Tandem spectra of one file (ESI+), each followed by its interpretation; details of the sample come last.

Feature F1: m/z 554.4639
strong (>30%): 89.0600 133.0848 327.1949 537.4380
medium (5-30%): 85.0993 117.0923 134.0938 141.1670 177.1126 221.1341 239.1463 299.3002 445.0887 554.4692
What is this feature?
[M+NH4]+ of C29H60O8; a weak lead is CCCCCCCCCCCCCCCOCCOCCOCCOCCOCCOCCOCCO or something close to it. Class: Organooxygen compounds. This scan alone may not settle the call. tR 6.8 min.
Annotated peaks: 537.4380 C29H61O8+ (loss of NH3)
Chance of each structure for C29H60O8 [M+NH4]+: CCCCCCCCCCCCCCCOCCOCCOCCOCCOCCOCCOCCO, p=0.60 | not listed, p=0.40

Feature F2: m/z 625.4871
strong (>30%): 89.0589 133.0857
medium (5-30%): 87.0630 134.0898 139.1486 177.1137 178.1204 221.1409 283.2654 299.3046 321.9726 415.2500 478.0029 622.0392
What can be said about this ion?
Best ion formula, uncertain: C33H69O10+. tR 6.8 min.
Annotated peaks: 139.1486 C10H19+ | 133.0857 C6H13O3+ | 89.0589 C4H9O2+
Chance of each structure for C33H68O10 [M+H]+: CCCCCCCCCCCCCCCOCCOCCOCCOCCOCCOCCOCCOCCOCCO, p=0.17 | not listed, p=0.83

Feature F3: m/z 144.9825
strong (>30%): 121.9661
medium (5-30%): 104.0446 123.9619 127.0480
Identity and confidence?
Best ion formula, uncertain: C5H2N2NaS+. Much of the strong signal is not assigned to this ion. tR 8.6 min.

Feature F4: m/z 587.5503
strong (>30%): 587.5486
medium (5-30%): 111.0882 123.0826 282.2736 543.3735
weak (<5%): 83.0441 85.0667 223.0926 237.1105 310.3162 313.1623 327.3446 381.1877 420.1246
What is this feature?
Ion formula C36H72N2NaO2+; adduct and structure open. Another ion of the same compound would help confirm this. tR 9.6 min.

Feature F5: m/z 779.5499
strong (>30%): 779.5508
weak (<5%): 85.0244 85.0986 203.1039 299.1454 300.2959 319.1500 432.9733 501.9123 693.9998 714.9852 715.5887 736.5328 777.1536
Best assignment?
Best ion formula, uncertain: C39H80NaO13+. Another ion of the same compound would help confirm this. tR 6.8 min.

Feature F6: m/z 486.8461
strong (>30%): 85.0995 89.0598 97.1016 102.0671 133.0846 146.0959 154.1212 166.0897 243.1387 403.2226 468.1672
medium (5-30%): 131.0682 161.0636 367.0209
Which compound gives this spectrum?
By mass alone: 146.0959 C10H12N+, 97.1016 C7H13+, 89.0598 C4H9O2+. Possible markers: 89.0598 (polyethylene glycol unit). tR 6.7 min.

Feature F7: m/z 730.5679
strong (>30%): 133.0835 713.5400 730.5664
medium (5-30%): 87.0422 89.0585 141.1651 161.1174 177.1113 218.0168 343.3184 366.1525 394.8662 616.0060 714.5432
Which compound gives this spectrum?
Best ion formula, uncertain: C37H80NO12+. tR 6.8 min.

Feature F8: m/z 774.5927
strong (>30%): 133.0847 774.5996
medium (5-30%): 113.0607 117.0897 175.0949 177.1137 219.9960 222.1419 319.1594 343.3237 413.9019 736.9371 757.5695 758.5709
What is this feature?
Unassigned. tR 6.7 min.

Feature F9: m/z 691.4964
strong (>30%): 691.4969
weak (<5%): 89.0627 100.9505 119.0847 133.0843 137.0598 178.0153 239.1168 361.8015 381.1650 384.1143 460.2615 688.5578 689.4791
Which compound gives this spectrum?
Best ion formula, uncertain: C35H72NaO11+. Another ion of the same compound would help confirm this. tR 6.8 min.

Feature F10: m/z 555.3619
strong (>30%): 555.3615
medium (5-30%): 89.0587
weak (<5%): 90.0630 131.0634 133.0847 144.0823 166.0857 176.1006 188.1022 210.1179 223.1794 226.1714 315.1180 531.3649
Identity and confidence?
By mass alone: 89.0587 C4H9O2+. Possible markers: 89.0587 (polyethylene glycol unit). tR 6.6 min.

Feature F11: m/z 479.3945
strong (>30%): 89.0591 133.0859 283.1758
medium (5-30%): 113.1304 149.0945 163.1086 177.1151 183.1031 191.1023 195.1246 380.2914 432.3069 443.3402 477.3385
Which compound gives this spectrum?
Likely formula C26H54O7 ([M+H]+, ion C26H55O7+). tR 6.5 min.
Annotated peaks: 283.1758 C12H27O7+ (loss of C14H28)
Chance of each structure for C26H54O7 [M+H]+: 3,6,9,12,15,18-Hexaoxadotriacontan-1-ol, CCCCCCCCCCCCCCOCCOCCOCCOCCOCCOCCO, p=0.36 | CCCCCCCCCCCCCCOCOCCCOCCOCCOCCOCCO, p=0.10 | CC(C)(C)OCCCCCCCCCCCCOCCOCCOCCOCCOCCO, p=0.08 | CCCCCCCCCCOCCOCCOCCOCCOCCOCCCCCCO, p=0.04 | not listed, p=0.42

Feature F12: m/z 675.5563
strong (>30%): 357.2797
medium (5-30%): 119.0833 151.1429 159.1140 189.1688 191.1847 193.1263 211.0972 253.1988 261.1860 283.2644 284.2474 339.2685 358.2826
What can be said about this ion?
Likely formula C42H74O6 ([M+H]+, ion C42H75O6+). Class: Steroids and steroid derivatives. This scan alone may not settle the call. tR 8.5 min.
Annotated peaks: 357.2797 C24H37O2+ | 339.2685 C24H35O+ | 283.2644 C18H35O2+ | 261.1860 C17H25O2+ | 211.0972 C11H15O4+
Chance of each structure for C42H74O6 [M+H]+: CCCCCCC(O)CCCCCCCCCCC(=O)OC1CCC2(C)C(CCC3C2CC(O)C2(C)C(C(C)CCC(=O)O)CCC32)C1 (in silico), p=0.07 | CCCCCCC(O)CCCCCCCCCCC(=O)OC1CCC2(C)C(C1)CC(O)C1C2CCC2(C)C(C(C)CCC(=O)O)CCC12 (in silico), p=0.05 | not listed, p=0.88

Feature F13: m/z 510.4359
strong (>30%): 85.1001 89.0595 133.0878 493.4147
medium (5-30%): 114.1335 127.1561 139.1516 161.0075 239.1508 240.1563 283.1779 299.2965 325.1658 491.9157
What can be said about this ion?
Best ion formula, uncertain: C27H60NO7+. tR 6.9 min.
Annotated peaks: 85.1001 C6H13+

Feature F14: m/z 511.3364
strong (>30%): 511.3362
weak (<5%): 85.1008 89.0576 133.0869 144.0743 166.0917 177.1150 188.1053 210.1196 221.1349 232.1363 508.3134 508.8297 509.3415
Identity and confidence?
By mass alone: 85.1008 C6H13+. tR 6.6 min.

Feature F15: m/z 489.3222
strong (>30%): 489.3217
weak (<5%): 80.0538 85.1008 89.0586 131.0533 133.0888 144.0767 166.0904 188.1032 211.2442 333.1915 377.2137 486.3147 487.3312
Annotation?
By mass alone: 89.0586 C4H9O2+, 85.1008 C6H13+. Possible markers: 89.0586 (polyethylene glycol unit). tR 6.6 min.

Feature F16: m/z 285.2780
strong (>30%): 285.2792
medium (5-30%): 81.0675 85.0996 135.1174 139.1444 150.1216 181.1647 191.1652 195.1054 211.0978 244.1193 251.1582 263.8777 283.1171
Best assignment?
Best ion formula, uncertain: C18H37O2+. This scan alone may not settle the call. tR 7.5 min.

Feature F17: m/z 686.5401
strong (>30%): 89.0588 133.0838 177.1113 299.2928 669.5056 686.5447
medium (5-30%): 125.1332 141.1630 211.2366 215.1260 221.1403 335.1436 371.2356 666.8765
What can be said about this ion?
Best ion formula, uncertain: C35H76NO11+. tR 6.8 min.

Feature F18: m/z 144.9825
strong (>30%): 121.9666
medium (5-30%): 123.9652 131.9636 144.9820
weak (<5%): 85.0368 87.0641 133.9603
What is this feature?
Likely inorganic or metal-containing ion. tR 10.0 min.

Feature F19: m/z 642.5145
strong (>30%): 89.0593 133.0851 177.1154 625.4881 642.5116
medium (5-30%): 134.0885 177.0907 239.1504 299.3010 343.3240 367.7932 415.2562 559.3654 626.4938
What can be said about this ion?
Best ion formula, uncertain: C33H72NO10+. tR 6.8 min.
Annotated peaks: 642.5116 precursor | 625.4881 C33H69O10+ (loss of NH3) | 415.2562 C18H39O10+ | 343.3240 C24H41N+• | 239.1504 C13H21NO3+• | 177.1154 C11H15NO+• | 177.0907 C11H13O2+ | 133.0851 C6H13O3+ | 89.0593 C4H9O2+

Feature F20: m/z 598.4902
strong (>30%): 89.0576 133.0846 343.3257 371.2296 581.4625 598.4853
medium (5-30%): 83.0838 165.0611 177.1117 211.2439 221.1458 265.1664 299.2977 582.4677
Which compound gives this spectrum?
Best ion formula, uncertain: C31H68NO9+. tR 6.8 min.

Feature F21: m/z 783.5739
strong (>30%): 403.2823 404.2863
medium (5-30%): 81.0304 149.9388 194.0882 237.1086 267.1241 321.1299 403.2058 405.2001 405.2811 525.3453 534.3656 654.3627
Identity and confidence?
Best ion formula, uncertain: C48H79O8+. This scan alone may not settle the call. tR 6.6 min.
Annotated peaks: 525.3453 C29H49O8+ | 405.2811 C28H37O2+ | 403.2823 C25H39O4+ | 403.2058 C30H27O+ | 267.1241 C14H19O5+

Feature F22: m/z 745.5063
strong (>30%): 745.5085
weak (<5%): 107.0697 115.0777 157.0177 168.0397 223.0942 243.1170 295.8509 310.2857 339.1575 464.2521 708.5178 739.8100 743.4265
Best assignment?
By mass alone: 168.0397 C6H6N3O3+, 107.0697 C4H11O3+. tR 6.9 min.
